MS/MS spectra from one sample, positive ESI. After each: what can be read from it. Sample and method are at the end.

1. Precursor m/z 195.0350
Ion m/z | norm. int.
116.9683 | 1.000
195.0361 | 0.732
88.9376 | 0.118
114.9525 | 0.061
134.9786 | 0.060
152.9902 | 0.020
Reads as inorganic or metal-containing ion. tR 0.1 min.

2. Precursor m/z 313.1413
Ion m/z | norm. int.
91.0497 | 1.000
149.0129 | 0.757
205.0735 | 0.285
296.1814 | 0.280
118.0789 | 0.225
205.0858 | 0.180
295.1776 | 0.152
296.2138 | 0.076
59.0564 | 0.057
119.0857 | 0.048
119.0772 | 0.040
Ion formula probably C19H21O4+. Much of the strong signal is not assigned to this ion. tR 0.1 min.

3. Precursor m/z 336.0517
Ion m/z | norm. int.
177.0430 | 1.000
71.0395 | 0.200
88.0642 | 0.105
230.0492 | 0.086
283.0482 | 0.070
Reads as metal adduct ion. tR 0.4 min.

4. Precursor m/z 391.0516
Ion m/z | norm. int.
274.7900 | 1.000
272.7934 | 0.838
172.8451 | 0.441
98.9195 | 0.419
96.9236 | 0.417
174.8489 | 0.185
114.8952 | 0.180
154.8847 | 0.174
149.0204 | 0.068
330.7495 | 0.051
Reads as inorganic or metal-containing ion. tR 0.4 min.

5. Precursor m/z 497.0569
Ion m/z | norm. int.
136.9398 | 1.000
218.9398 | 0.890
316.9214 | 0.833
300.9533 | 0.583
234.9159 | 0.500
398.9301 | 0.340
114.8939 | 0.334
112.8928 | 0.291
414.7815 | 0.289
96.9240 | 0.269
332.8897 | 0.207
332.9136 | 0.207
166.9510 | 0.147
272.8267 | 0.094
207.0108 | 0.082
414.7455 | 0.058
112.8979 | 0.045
Reads as inorganic or metal-containing ion. tR 0.4 min.

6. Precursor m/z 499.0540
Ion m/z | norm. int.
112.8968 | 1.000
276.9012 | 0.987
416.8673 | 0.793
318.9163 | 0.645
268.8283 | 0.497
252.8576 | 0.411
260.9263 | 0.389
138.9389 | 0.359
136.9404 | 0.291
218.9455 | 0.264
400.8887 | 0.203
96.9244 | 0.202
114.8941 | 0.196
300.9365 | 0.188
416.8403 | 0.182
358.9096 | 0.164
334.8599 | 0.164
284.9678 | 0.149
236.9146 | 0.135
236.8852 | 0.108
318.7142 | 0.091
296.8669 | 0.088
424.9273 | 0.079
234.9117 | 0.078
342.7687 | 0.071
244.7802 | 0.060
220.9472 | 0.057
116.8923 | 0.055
Reads as inorganic or metal-containing ion. tR 0.4 min.

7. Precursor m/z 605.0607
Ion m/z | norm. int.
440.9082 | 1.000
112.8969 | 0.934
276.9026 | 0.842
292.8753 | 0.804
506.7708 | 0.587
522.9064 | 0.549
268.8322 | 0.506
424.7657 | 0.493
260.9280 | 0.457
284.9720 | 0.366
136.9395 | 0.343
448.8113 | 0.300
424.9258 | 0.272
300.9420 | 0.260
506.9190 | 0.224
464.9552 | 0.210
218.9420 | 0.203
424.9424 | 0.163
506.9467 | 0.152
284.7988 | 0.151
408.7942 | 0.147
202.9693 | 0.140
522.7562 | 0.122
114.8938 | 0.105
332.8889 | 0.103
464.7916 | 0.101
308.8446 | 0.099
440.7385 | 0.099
Reads as inorganic or metal-containing ion. tR 0.4 min.

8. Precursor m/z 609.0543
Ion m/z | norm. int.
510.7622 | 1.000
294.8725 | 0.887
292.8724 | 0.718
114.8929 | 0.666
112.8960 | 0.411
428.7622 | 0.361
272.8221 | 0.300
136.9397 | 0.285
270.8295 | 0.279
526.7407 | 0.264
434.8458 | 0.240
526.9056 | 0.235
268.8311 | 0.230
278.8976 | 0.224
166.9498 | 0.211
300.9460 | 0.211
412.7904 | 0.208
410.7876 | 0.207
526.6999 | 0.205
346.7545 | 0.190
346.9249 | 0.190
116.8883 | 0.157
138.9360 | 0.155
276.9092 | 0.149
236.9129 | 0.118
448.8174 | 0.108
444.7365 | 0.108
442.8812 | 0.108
Reads as inorganic or metal-containing ion. tR 0.4 min.

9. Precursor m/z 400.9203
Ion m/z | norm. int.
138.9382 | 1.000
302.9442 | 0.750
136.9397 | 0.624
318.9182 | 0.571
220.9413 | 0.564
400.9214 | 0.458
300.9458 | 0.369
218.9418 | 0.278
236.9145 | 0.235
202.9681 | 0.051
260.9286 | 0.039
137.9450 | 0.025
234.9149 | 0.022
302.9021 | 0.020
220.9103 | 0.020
Reads as inorganic or metal-containing ion. tR 0.4 min.

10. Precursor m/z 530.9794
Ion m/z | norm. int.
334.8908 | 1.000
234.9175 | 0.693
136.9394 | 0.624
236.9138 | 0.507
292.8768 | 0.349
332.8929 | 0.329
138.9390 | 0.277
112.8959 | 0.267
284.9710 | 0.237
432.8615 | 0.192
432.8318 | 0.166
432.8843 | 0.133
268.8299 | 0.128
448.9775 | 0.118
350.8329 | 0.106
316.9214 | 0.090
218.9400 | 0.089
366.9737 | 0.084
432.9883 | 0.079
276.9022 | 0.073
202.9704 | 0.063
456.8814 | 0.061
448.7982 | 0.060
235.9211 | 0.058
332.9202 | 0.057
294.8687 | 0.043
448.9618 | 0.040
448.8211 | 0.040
Reads as inorganic or metal-containing ion. tR 0.4 min.

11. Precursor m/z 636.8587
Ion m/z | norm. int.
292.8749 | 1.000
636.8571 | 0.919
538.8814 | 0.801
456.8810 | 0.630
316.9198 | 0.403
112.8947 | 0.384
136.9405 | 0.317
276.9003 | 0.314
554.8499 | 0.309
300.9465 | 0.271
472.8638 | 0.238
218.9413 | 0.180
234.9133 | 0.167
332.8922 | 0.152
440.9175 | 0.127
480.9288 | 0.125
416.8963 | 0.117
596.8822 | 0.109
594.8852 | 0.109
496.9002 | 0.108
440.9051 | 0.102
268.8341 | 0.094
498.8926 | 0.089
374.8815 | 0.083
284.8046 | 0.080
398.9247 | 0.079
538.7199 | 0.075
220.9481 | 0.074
Reads as inorganic or metal-containing ion. tR 0.4 min.

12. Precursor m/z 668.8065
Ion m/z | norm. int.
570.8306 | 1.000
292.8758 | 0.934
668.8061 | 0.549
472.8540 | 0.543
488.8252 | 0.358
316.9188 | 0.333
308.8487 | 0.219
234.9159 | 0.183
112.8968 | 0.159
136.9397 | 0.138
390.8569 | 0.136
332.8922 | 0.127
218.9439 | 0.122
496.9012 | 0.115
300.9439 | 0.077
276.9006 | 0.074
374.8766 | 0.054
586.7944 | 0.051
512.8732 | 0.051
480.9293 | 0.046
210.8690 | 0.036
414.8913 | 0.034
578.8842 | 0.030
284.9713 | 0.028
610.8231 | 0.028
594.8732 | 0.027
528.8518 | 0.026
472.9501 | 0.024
Reads as inorganic or metal-containing ion. tR 0.4 min.

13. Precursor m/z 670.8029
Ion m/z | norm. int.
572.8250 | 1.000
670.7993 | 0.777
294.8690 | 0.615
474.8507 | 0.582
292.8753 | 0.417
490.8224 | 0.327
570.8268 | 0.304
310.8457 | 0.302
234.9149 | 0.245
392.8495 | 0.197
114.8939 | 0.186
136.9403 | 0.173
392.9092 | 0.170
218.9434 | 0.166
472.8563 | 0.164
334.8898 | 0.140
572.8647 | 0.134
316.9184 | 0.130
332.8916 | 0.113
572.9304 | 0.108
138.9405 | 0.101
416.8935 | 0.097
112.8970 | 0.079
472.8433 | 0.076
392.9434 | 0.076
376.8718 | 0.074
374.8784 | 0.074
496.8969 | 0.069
Reads as inorganic or metal-containing ion. tR 0.4 min.

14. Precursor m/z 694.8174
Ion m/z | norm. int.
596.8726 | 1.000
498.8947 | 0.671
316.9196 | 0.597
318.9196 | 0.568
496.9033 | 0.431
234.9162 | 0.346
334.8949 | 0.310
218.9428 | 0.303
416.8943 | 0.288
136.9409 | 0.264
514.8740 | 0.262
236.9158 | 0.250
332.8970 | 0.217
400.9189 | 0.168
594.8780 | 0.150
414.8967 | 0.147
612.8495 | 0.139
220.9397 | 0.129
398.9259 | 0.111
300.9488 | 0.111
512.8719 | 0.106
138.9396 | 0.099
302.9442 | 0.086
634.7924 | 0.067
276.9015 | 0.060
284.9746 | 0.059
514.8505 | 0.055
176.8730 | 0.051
Reads as inorganic or metal-containing ion. tR 0.4 min.

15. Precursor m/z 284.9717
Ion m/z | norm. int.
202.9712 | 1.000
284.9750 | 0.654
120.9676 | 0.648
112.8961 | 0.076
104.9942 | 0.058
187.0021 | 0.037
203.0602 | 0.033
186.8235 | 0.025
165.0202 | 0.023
Reads as inorganic or metal-containing ion. tR 0.5 min.

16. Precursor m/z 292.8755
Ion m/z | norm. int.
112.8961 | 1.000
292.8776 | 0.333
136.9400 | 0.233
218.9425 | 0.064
Probably not a sample metabolite as such: salt cluster ion, C2H6O6ClPNaK2+. tR 0.5 min.

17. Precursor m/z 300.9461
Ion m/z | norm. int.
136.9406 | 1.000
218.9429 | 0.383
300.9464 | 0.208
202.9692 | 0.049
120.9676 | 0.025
Reads as inorganic or metal-containing ion. tR 0.5 min.

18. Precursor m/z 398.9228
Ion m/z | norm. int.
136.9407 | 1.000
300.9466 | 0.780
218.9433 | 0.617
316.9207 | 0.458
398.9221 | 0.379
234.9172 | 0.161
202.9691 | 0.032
Reads as inorganic or metal-containing ion. tR 0.5 min.

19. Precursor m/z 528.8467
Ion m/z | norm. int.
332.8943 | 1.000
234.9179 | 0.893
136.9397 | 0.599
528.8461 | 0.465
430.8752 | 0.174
Reads as inorganic or metal-containing ion. tR 0.5 min.

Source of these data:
Species: Homo sapiens
This injection: treatment: aromatase inhibitor therapy; clinical group: stopped therapy within 6 months due to arthralgia; time: 3 months; material: serum; method: positive mode
Data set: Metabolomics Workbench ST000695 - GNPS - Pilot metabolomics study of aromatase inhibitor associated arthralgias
